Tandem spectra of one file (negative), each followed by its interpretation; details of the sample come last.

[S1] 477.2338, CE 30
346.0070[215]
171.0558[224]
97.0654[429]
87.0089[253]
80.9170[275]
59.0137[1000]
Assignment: Tentative composition C22H37O11-. This scan alone may not settle the call. Estimated probability 0.69. The spectrum may be mixed. Retention time: 122 s.
Annotated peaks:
59.0137 = C2H3O2-
87.0089 = C3H3O3-
97.0654 = C6H9O-

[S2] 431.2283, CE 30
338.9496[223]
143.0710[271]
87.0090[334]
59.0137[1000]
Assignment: Tentative composition C21H35O9-. Estimated probability 0.71. The spectrum may be mixed. Retention time: 122 s.
Annotated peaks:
59.0137 = C2H3O2-
87.0090 = C3H3O3-
143.0710 = C7H11O3-

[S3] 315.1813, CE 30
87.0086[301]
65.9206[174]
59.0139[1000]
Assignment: Tentative composition C16H27O6-. Estimated probability 0.85. The spectrum may be mixed. Retention time: 121 s.
Annotated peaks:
59.0139 = C2H3O2-
87.0086 = C3H3O3-

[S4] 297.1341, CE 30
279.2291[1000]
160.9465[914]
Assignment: Tentative composition C15H21O6-. This scan alone may not settle the call. The spectrum may be mixed. Retention time: 121 s.

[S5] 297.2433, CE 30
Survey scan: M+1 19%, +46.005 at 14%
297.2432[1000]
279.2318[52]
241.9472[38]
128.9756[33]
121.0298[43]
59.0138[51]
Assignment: Composition C18H33O3-; not identified further. Retention time: 122 s.

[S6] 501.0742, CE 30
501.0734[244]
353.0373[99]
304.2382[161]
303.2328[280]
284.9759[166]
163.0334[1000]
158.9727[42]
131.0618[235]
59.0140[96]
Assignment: Unknown. The spectrum may be mixed. Retention time: 122 s.

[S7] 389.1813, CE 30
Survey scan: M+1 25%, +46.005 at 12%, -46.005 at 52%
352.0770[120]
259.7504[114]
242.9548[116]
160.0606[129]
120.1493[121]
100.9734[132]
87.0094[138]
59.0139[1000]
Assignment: Tentative composition C18H29O9-. Estimated probability 0.67. Retention time: 122 s.
Annotated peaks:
59.0139 = C2H3O2-
87.0094 = C3H3O3-

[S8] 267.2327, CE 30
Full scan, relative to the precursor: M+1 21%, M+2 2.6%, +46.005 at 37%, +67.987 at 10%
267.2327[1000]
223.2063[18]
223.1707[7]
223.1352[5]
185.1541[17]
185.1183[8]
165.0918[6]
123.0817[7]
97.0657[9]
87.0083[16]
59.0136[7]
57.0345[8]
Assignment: Likely formula C17H32O2 ([M-H]-, ion C17H31O2-). Estimated probability 0.82. Retention time: 122 s.
Annotated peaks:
57.0345 = C3H5O-
59.0136 = C2H3O2-
97.0657 = C6H9O-
123.0817 = C8H11O-
185.1541 = C11H21O2-
223.1707 = C14H23O2-
223.2063 = C15H27O-
267.2327 = precursor

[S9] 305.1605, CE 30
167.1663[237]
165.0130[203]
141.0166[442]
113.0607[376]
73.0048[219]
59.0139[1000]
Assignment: Tentative composition C14H25O7-. This scan alone may not settle the call. Estimated probability 0.79. The spectrum may be mixed. Retention time: 121 s.
Annotated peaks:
59.0139 = C2H3O2-
113.0607 = C6H9O2-

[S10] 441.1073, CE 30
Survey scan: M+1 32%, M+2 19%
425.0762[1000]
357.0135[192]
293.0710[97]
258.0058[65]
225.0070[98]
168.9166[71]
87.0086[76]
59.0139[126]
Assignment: No confident match or formula. Retention time: 122 s.

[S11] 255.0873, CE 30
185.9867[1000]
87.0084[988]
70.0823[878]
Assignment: Tentative composition C12H15O6-. The spectrum may be mixed. Retention time: 122 s.

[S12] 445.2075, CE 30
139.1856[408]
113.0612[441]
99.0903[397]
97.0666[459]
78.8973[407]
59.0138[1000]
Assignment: Tentative composition C21H33O10-. Estimated probability 0.65. The spectrum may be mixed. Retention time: 123 s.
Annotated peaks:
59.0138 = C2H3O2-
97.0666 = C6H9O-
113.0612 = C6H9O2-

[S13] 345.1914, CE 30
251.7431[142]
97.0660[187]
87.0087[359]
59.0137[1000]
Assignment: Tentative composition C17H29O7-. Estimated probability 0.85. The spectrum may be mixed. Retention time: 123 s.
Annotated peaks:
59.0137 = C2H3O2-
87.0087 = C3H3O3-
97.0660 = C6H9O-

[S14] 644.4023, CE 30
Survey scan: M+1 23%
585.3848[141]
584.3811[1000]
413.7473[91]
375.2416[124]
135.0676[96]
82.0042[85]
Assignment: Precursor loses C2H4O2 to 584.3811. Retention time: 123 s.

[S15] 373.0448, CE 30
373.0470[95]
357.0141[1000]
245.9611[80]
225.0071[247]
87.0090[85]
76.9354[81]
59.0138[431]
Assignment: Unknown. The spectrum may be mixed. Retention time: 122 s.

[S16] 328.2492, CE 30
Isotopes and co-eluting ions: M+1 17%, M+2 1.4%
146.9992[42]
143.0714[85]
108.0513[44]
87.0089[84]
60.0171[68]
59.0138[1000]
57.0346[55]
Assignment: Composition C18H34NO4-; not identified further. This scan alone may not settle the call. Estimated probability 0.94. Retention time: 122 s.
Annotated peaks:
57.0346 = C3H5O-
59.0138 = C2H3O2-
87.0089 = C3H3O3-
143.0714 = C7H11O3-

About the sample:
Organism: Caenorhabditis elegans
Instrument: Thermo Orbitrap ID-X Tribrid
Study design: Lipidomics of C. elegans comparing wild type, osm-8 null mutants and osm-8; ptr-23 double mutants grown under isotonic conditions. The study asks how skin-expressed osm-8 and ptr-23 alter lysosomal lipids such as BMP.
Run details: time: day 1 adult; medium: NGM plates with OP50, 51 mM NaCl; genotype: wild type; method: negative mode lipidomics, C18; material: whole worms (day 1 adults)
Project: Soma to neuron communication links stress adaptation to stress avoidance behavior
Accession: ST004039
